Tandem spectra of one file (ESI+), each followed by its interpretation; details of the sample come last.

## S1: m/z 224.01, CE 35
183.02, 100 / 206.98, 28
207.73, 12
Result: Reads as inorganic or metal-containing ion. A better scan would help confirm this. It comes off at 310 s.

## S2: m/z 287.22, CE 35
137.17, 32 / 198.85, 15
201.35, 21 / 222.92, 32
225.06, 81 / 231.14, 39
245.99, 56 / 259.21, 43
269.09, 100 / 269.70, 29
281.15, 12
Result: Best ion formula, uncertain: C16H31O4+. The call may need more than this one scan. It comes off at 317 s.

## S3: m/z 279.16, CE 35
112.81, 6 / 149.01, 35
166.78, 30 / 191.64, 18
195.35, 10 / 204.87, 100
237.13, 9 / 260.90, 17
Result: Best ion formula, uncertain: C16H23O4+. The call may need more than this one scan. It comes off at 331 s.

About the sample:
Acquired on: LTQ-FT (Thermo Fisher Scientific)
Run details: blank or medium control
Project: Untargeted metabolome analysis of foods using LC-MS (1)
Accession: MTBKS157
